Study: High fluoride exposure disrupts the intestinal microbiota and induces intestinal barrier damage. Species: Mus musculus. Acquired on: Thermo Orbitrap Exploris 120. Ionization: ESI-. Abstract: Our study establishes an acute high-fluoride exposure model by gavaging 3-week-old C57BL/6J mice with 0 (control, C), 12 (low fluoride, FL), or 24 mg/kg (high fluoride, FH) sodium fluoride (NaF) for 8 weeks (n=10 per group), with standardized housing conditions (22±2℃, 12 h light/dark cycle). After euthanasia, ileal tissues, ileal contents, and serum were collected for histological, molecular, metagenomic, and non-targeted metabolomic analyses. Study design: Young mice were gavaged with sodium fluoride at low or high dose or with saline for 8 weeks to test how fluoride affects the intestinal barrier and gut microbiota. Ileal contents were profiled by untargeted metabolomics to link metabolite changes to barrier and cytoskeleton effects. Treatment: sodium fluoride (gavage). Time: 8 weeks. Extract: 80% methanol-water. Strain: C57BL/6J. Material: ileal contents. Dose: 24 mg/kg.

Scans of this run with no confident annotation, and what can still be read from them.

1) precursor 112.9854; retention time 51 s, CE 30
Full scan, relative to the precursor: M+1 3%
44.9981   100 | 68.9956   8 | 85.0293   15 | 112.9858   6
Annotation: Ion C2F3O2-, likely [M-H]- of C2HF3O2; structure open. Much of the strong signal is not assigned to this ion.

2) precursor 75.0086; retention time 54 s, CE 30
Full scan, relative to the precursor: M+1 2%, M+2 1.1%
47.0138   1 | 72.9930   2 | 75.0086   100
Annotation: Tentative composition C2H3O3-. May be an in-source fragment.

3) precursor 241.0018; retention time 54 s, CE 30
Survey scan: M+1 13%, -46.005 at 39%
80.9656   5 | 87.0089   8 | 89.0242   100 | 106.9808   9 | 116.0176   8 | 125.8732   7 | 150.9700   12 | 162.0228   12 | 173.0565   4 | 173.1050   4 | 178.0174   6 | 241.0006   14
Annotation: Formula candidates: C6H9O8S- 0.69. If C6H9O8S-: peaks explained: 150.9700 C3H3O5S-, 106.9808 C2H3O3S-, 89.0242 C3H5O3-, 87.0089 C3H3O3-, 80.9656 HO3S-. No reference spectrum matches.

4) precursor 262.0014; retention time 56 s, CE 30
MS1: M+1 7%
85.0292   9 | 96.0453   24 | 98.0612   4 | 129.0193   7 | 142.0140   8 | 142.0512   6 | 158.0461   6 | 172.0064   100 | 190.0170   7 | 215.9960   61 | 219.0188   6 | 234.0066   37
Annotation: Losses from the precursor: CO to 234.0066, CH2O2 to 215.9960. No formula scored well. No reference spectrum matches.

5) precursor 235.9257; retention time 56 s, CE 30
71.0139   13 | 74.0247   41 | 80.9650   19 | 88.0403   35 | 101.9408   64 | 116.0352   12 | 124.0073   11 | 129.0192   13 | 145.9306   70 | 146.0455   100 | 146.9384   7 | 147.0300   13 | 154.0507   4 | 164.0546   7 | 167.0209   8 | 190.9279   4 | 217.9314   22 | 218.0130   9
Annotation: Likely inorganic or metal-containing ion. A better scan would help confirm this. The spectrum may be mixed.

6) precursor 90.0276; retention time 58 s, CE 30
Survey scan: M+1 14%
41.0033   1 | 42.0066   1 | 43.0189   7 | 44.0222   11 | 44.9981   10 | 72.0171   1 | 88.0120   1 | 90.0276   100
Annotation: Ion formula C3H5O3-; adduct and structure open. What was isolated is the M+1 isotope of that ion.

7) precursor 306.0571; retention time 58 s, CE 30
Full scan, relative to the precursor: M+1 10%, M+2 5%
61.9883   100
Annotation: Formula candidates: C9H12N3O9- 0.67. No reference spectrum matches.

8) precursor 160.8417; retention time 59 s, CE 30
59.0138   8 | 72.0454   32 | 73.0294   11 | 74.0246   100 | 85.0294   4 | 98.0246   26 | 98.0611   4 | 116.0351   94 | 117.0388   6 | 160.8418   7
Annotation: No formula scored well. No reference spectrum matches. The spectrum may be mixed.

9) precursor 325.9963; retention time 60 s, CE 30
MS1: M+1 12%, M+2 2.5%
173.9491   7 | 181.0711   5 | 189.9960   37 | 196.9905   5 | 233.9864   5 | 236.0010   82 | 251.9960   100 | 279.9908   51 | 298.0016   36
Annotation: Reads as iron adduct ion (FeC11H12NO7-).

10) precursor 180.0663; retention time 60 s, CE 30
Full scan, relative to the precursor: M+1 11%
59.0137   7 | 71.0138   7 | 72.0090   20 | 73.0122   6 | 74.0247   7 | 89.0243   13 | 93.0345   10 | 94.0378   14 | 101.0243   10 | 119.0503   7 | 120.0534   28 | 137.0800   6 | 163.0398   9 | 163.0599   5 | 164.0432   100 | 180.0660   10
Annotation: Ion formula C9H10NO3-; adduct and structure open. Much of the strong signal is not assigned to this ion.

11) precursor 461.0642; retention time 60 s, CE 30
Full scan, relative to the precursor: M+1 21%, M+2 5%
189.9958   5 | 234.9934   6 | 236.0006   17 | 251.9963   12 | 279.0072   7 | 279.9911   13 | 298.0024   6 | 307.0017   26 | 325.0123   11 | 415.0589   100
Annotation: Losses from the precursor: CH2O2 to 415.0589. Formula candidates: C12H21N4O11S2- 0.09. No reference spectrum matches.

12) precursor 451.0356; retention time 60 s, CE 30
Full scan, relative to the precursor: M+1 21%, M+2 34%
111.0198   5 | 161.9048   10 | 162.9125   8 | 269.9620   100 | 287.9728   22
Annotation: Likely inorganic or metal-containing ion.

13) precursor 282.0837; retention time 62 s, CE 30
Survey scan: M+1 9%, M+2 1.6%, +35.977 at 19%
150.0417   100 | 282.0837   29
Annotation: [M-H]- of C10H13N5O5; best candidate, uncertain: Guanosine, Nc1nc2c(ncn2C2OC(CO)C(O)C2O)c(=O)[nH]1. Class: Purine nucleosides.
Peaks: 282.0837: C10H12N5O5- precursor | 150.0417: C5H4N5O-
Possible structures for C10H13N5O5 [M-H]- (probability): 65% Guanosine, Nc1nc2c(ncn2C2OC(CO)C(O)C2O)c(=O)[nH]1 | 6% Crotonoside, Nc1nc(O)nc2c1ncn2C1OC(CO)C(O)C1O | 29% other

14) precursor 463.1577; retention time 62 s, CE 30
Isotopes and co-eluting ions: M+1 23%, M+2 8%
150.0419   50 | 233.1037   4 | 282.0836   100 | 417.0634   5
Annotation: No formula scored well. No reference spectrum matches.

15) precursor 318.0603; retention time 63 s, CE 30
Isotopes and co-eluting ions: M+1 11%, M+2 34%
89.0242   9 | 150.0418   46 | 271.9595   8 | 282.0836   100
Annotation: [M+Cl]- of C10H13N5O5; best candidate, uncertain: Guanosine, Nc1nc2c(ncn2C2OC(CO)C(O)C2O)c(=O)[nH]1. Class: Purine nucleosides. This ion alone may not settle the call.
Peaks: 282.0836: C10H12N5O5- (loss of HCl) | 150.0418: C5H4N5O- | 89.0242: C3H5O3-

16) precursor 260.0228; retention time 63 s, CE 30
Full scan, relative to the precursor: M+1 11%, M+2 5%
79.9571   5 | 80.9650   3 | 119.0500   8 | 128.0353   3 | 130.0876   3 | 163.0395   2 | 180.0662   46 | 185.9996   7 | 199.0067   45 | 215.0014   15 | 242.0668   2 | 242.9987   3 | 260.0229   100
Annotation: Likely tyrosine O-sulfate, NC(Cc1ccc(OS(=O)(=O)O)cc1)C(=O)O (C9H11NO6S, [M-H]-).
Peaks: 260.0229: C9H10NO6S- precursor | 215.0014: C8H7O5S- (loss of CH3NO) | 199.0067: C8H7O4S- (loss of CH3NO2) | 185.9996: C7H6O4S-• | 180.0662: C9H10NO3- (*Oc1ccc(CC(N)C(=O)O)cc1) | 163.0395: C9H7O3- (loss of H3NO3S) | 128.0353: C5H6NO3- | 119.0500: C8H7O- | 80.9650: HO3S-
Possible structures for C9H11NO6S [M-H]- (probability): 77% tyrosine O-sulfate, NC(Cc1ccc(OS(=O)(=O)O)cc1)C(=O)O | 23% other

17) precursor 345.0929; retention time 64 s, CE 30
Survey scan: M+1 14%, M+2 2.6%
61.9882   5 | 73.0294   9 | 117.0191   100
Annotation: No formula scored well. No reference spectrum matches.

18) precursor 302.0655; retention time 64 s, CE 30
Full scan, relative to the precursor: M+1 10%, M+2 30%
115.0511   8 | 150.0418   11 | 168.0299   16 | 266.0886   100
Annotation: [M+Cl]- of C10H13N5O4; best candidate, uncertain: 2'-Deoxyguanosine, N=c1nc(O)c2ncn(C3CC(O)C(CO)O3)c2[nH]1. Class: Purine nucleosides.
Peaks: 266.0886: C10H12N5O4- (loss of HCl) | 150.0418: C5H4N5O- | 115.0511: C4H7N2O2-
Possible structures for C10H13N5O4 [M+Cl]- (probability): 65% 2'-Deoxyguanosine, N=c1nc(O)c2ncn(C3CC(O)C(CO)O3)c2[nH]1 | 4% Nc1nc(=O)[nH]c2c1ncn2C1CC(O)C(CO)O1 | 3% Nc1nc2nn(C3CC(O)C(CO)O3)cc2c(=O)[nH]1 | 28% other

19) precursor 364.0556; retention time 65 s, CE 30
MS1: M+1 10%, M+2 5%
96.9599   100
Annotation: Likely inorganic or metal-containing ion. A better scan would help confirm this.

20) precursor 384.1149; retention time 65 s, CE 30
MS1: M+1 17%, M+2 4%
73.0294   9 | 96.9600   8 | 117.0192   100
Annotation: Formula candidates: C14H26NO7S2- 0.17. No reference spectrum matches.

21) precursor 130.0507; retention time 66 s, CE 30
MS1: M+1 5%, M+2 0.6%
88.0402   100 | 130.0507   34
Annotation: Ion C5H8NO3-, likely [M-H]- of C5H9NO3; structure open. Class: Carboxylic acids and derivatives. A better scan would help confirm this.
Peaks: 130.0507: C5H8NO3- precursor | 88.0402: C3H6NO2- (loss of C2H2O)
Possible structures for C5H9NO3 [M-H]- (probability): 37% N-acetylalanine, CC(=O)NC(C)C(=O)O | 10% 2-(1-hydroxyethenylamino)propanoic acid, C=C(O)NC(C)C(=O)O | 9% N-Acetyl-beta-alanine, CC(=O)NCCC(=O)O | 44% other

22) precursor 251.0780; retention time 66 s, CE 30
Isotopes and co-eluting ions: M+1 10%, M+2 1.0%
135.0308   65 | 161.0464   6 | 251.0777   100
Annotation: Likely Deoxyinosine, O=c1[nH]cnc2c1ncn2C1CC(O)C(CO)O1 (C10H12N4O4, [M-H]-). Class: Purine nucleosides.
Peaks: 251.0777: C10H11N4O4- precursor | 161.0464: C7H5N4O- (loss of C3H6O3) | 135.0308: C5H3N4O- (*n1cnc2c(=O)[nH]cnc21)
Possible structures for C10H12N4O4 [M-H]- (probability): 75% Deoxyinosine, O=c1[nH]cnc2c1ncn2C1CC(O)C(CO)O1 | 25% other

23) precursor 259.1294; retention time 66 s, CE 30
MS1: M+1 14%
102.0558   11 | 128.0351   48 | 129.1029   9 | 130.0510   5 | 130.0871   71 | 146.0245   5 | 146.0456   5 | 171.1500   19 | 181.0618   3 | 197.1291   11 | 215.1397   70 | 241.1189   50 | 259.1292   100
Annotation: Tentatively Leu-Glu, CC(C)CC(N)C(=O)NC(CCC(=O)O)C(=O)O or a related isomer (C11H20N2O5, [M-H]-). Class: Carboxylic acids and derivatives.
Peaks: 259.1292: C11H19N2O5- precursor | 241.1189: C11H17N2O4- (loss of H2O) | 215.1397: C10H19N2O3- (loss of CO2) | 197.1291: C10H17N2O2- (loss of CH2O3) | 181.0618: C8H9N2O3- (loss of C3H10O2) | 171.1500: C9H19N2O- (loss of C2O4) | 146.0456: C5H8NO4- | 130.0871: C6H12NO2- | 130.0510: C5H8NO3- | 129.1029: C6H13N2O- | 128.0351: C5H6NO3- | 102.0558: C4H8NO2-
Possible structures for C11H20N2O5 [M-H]- (probability): 10% Leu-Glu, CC(C)CC(N)C(=O)NC(CCC(=O)O)C(=O)O | 7% Isoleucylglutamate, CCC(C)C(N)C(=O)NC(CCC(=O)O)C(=O)O | 83% other

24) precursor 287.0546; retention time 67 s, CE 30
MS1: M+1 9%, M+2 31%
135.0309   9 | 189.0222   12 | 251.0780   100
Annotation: Likely Deoxyinosine, O=c1[nH]cnc2c1ncn2C1CC(O)C(CO)O1 (C10H12N4O4, [M+Cl]-). Class: Purine nucleosides.
Peaks: 251.0780: C10H11N4O4- (loss of HCl) | 135.0309: C5H3N4O- (*n1cnc2c(=O)[nH]cnc21)
Possible structures for C10H12N4O4 [M+Cl]- (probability): 87% Deoxyinosine, O=c1[nH]cnc2c1ncn2C1CC(O)C(CO)O1 | 4% 1-[4-hydroxy-5-(hydroxymethyl)oxolan-2-yl]-7H-purin-6-one, O=c1c2[nH]cnc2ncn1C1CC(O)C(CO)O1 | 9% other

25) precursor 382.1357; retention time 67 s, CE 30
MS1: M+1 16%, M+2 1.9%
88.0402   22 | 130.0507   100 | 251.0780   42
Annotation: No formula scored well. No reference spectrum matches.
